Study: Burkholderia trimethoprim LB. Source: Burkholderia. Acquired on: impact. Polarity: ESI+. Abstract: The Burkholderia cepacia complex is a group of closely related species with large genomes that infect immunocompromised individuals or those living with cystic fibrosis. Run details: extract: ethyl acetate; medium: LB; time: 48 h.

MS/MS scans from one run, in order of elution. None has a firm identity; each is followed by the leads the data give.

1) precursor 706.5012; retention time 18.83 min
main peaks: 81.0700 [C6H9+] 83.0856 [C6H11+] 85.1015 [C6H13+] 95.0854 [C7H11+] 97.1011 [C7H13+] 109.1014 [C8H13+] 123.1170 [C9H15+] 237.2220 [C16H29O+] 239.2366 [C16H31O+] 313.2746 [C19H37O3+] 563.5056 [C36H67O4+] 564.5071 565.4835 [C35H65O5+] 566.4851 706.5018 [C37H73NO9P+ precursor]
other peaks: 69.0699 [C5H9+] 71.0852 [C5H11+] 111.1172 [C8H15+] 121.1011 [C9H13+] 135.1167 [C10H15+] 137.1332 [C10H17+] 149.1325 [C11H17+] 151.1485 [C11H19+] 155.0098 [C3H8O5P+] 219.2104 [C16H27+] 282.2803 [C18H36NO+] 311.2584 [C19H35O3+] 355.2859 [C24H37NO+•]
Result: Tentatively CCCCCCCCCCCCCCCC(=O)NCCOP(=O)(O)OCC(COC(=O)CCCCC)OC(=O)CCCCCCCCC or a related isomer (C37H72NO9P, [M+H]+). Likely class: Glycerophospholipids. Estimated probability 0.52.

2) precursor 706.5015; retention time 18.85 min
main peaks: 81.0700 [C6H9+] 83.0859 [C6H11+] 85.1009 [C6H13+] 95.0856 [C7H11+] 97.1010 [C7H13+] 109.1013 [C8H13+] 123.1164 [C9H15+] 239.2367 [C16H31O+] 313.2740 [C19H37O3+] 563.5027 [C36H67O4+] 565.4822 [C35H65O5+] 566.4866 706.5012 [C37H73NO9P+ precursor]
other peaks: 69.0694 [C5H9+] 71.0858 [C5H11+] 111.1170 [C8H15+] 121.1013 [C9H13+] 135.1162 [C10H15+] 137.1326 [C10H17+] 155.0102 [C3H8O5P+] 237.2216 [C16H29O+] 257.2480 [C16H33O2+] 282.2793 [C18H36NO+] 311.2597 [C22H33N+•] 327.2527 [C19H35O4+] 355.2842 [C21H39O4+] 564.5065 567.4908
Result: Tentatively CCCCCCCCCCCCCCCC(=O)NCCOP(=O)(O)OCC(COC(=O)CCCCC)OC(=O)CCCCCCCCC or a related isomer (C37H72NO9P, [M+H]+). Likely class: Glycerophospholipids. Estimated probability 0.52.

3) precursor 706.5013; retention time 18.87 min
main peaks: 81.0698 [C6H9+] 83.0852 [C6H11+] 85.1011 [C6H13+] 95.0851 [C7H11+] 97.1009 [C7H13+] 109.1007 [C8H13+] 123.1168 [C9H15+] 239.2366 [C16H31O+] 282.2791 [C18H36NO+] 313.2738 [C19H37O3+] 327.2523 [C19H35O4+] 565.4819 [C35H65O5+] 566.4849 706.5007 [C37H73NO9P+ precursor]
other peaks: 67.0543 [C5H7+] 69.0701 [C5H9+] 71.0853 [C5H11+] 111.1168 [C8H15+] 121.1012 [C9H13+] 135.1165 [C10H15+] 137.1325 [C10H17+] 155.0103 [C3H8O5P+] 237.2217 [C16H29O+] 257.2476 [C16H33O2+] 311.2588 [C19H35O3+] 563.5026 [C36H67O4+] 564.5049 567.4891
Result: Tentatively CCCCCCCCCCCCCCCC(=O)NCCOP(=O)(O)OCC(COC(=O)CCCCC)OC(=O)CCCCCCCCC or a related isomer (C37H72NO9P, [M+H]+). Likely class: Glycerophospholipids. Estimated probability 0.52.

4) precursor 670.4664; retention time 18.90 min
main peaks: 105.0697 [C8H9+] 625.4108 [C38H57O7+] 670.4663 [C40H64NO7+ precursor]
other peaks: 106.0733 111.0440 [C6H7O2+] 129.0551 [C6H9O3+] 385.2951 [C22H41O5+] 626.4155
Result: C40H64NO7+; most likely C40H60O7 as [M+NH4]+. No structure assigned. This scan alone may not settle the call. Estimated probability 0.74.

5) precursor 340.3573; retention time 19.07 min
main peaks: 88.0754 [C4H10NO+] 102.0913 [C5H12NO+] 340.3572 [C22H46NO+ precursor]
other peaks: 74.0594 [C3H8NO+] 83.0851 [C6H11+] 85.1008 [C6H13+] 116.1068 [C6H14NO+]
Result: Tentatively Docosanamide, CCCCCCCCCCCCCCCCCCCCCC(N)=O or a related isomer (C22H45NO, [M+H]+). Likely class: Fatty Acyls. Estimated probability 0.69.
Chance of each structure for C22H45NO [M+H]+: Docosanamide, CCCCCCCCCCCCCCCCCCCCCC(N)=O (69%); amylamine-C17:0, CCCCCCCCCCCCCCCCC(=O)NCCCCC (3%); none of these (28%)

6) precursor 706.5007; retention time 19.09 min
main peaks: 81.0699 [C6H9+] 83.0853 [C6H11+] 85.1012 [C6H13+] 95.0855 [C7H11+] 109.1011 [C8H13+] 123.1168 [C9H15+] 239.2374 [C16H31O+] 282.2792 [C18H36NO+] 313.2740 [C19H37O3+] 327.2535 [C19H35O4+] 565.4826 [C35H65O5+] 566.4861 706.5013 [C37H73NO9P+ precursor]
other peaks: 69.0699 [C5H9+] 71.0854 [C5H11+] 97.1011 [C7H13+] 99.1168 [C7H15+] 111.1171 [C8H15+] 125.1324 137.1325 [C10H17+] 151.1487 155.0106 [C3H8O5P+] 221.2263 [C16H29+] 240.2403 257.2477 [C16H33O2+] 314.2774 341.2696 [C20H37O4+] 567.4897
Result: Tentatively CCCCCCCCCCCCCCCC(=O)NCCOP(=O)(O)OCC(COC(=O)CCCCC)OC(=O)CCCCCCCCC or a related isomer (C37H72NO9P, [M+H]+). Likely class: Glycerophospholipids. Estimated probability 0.52.

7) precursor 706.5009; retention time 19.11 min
main peaks: 81.0697 [C6H9+] 83.0855 [C6H11+] 85.1013 [C6H13+] 95.0855 [C7H11+] 109.1012 [C8H13+] 123.1168 [C9H15+] 239.2372 [C16H31O+] 257.2474 [C16H33O2+] 282.2796 [C18H36NO+] 313.2741 [C19H37O3+] 327.2534 [C19H35O4+] 565.4832 [C35H65O5+] 566.4860 706.5012 [C37H73NO9P+ precursor]
other peaks: 69.0699 [C5H9+] 71.0853 [C5H11+] 97.1012 [C7H13+] 99.1170 [C7H15+] 111.1166 [C8H15+] 137.1323 [C10H17+] 155.0105 [C3H8O5P+] 173.0214 [C3H10O6P+] 221.2261 [C16H29+] 240.2401 314.2776 341.2698 [C20H37O4+] 563.5037 [C36H67O4+] 567.4896
Result: Tentatively CCCCCCCCCCCCCCCC(=O)NCCOP(=O)(O)OCC(COC(=O)CCCCC)OC(=O)CCCCCCCCC or a related isomer (C37H72NO9P, [M+H]+). Likely class: Glycerophospholipids. Estimated probability 0.52.

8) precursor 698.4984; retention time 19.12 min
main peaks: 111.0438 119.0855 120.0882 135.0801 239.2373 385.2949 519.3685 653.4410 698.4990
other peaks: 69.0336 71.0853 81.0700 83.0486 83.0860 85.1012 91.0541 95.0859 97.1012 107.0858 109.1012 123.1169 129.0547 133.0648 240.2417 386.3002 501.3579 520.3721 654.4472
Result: Mass differences fit C2H7N to 653.4410. Candidate ion formulas, none certain: C42H68NO7+ 0.69. The first would be C42H67NO7 as [M+H]+. Under C42H68NO7+: fragments: 653.4410 C40H61O7+, 519.3685 C31H51O6+, 501.3579 C31H49O5+, 385.2949 C22H41O5+, 239.2373 C16H31O+, 135.0801 C9H11O+, 133.0648 C9H9O+, 129.0547 C6H9O3+, 123.1169 C9H15+, 119.0855 C9H11+, 111.0438 C6H7O2+, 109.1012 C8H13+, 107.0858 C8H11+, 95.0859 C7H11+, 91.0541 C7H7+, 85.1012 C6H13+, 81.0700 C6H9+.

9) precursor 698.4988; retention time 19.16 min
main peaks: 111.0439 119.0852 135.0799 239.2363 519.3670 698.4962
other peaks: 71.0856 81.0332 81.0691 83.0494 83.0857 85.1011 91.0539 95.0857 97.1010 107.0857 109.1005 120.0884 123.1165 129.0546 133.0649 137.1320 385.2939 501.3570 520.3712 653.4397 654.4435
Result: Candidate ion formulas, none certain: C42H68NO7+ 0.71. The first would be C42H67NO7 as [M+H]+. Under C42H68NO7+: fragments: 653.4397 C40H61O7+, 519.3670 C31H51O6+, 385.2939 C22H41O5+, 239.2363 C16H31O+, 135.0799 C9H11O+, 133.0649 C9H9O+, 129.0546 C6H9O3+, 119.0852 C9H11+, 111.0439 C6H7O2+, 109.1005 C8H13+, 107.0857 C8H11+, 95.0857 C7H11+, 85.1011 C6H13+.

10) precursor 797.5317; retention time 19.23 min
main peaks: 797.5321 [C42H79NaO10P+ precursor]
other peaks: 176.1175 195.0024 [C3H9NaO6P+] 257.0794 272.1020
Result: Best ion formula, uncertain: C42H79NaO10P+.

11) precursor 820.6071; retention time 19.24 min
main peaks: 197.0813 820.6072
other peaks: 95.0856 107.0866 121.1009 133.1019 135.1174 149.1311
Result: Small ions: 135.1174 C10H15+, 133.1019 C10H13+, 121.1009 C9H13+, 95.0856 C7H11+.

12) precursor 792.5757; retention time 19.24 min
main peaks: 121.1009 [C9H13+] 135.1171 [C10H15+] 197.0809 [C10H13O4+] 198.0849 792.5772 [C42H83NO10P+ precursor]
other peaks: 93.0699 [C7H9+] 95.0854 [C7H11+] 105.0701 [C8H9+] 107.0854 [C8H11+] 109.1012 [C8H13+] 119.0856 [C9H11+] 123.1172 133.1016 [C10H13+] 145.1019 [C11H13+] 147.1167 [C11H15+] 149.1325 [C11H17+] 153.1272 [C10H17O+] 159.1168 [C12H15+] 173.1330 [C13H17+] 201.1628 [C15H21+] 231.1023 [C14H15O3+] 237.1124 [C13H17O4+] 263.1264 [C15H19O4+]
Result: Best ion formula, uncertain: C42H83NO10P+.

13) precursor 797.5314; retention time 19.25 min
main peaks: 797.5315 [C42H79NaO10P+ precursor]
other peaks: 175.1084 [C10H16NaO+] 195.0026 [C3H9NaO6P+] 197.0798 [C10H13O4+] 257.0791 272.1028
Result: Best ion formula, uncertain: C42H79NaO10P+.

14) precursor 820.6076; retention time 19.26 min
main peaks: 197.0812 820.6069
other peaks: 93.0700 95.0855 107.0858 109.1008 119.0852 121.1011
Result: Small ions: 121.1011 C9H13+, 119.0852 C9H11+, 109.1008 C8H13+, 107.0858 C8H11+, 95.0855 C7H11+, 93.0700 C7H9+.

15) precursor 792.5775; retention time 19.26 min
main peaks: 107.0855 [C8H11+] 109.1007 [C8H13+] 121.1007 [C9H13+] 135.1164 [C10H15+] 197.0809 [C10H13O4+] 792.5743 [C42H83NO10P+ precursor]
other peaks: 81.0702 [C6H9+] 93.0702 [C7H9+] 95.0857 [C7H11+] 105.0702 [C8H9+] 119.0858 [C9H11+] 123.1171 [C9H15+] 133.1017 [C10H13+] 145.1006 [C11H13+] 147.1162 [C11H15+] 149.1314 [C11H17+] 159.1162 [C12H15+] 175.1486 [C13H19+] 198.0855 263.1270 [C15H19O4+]
Result: Best ion formula, uncertain: C42H83NO10P+.
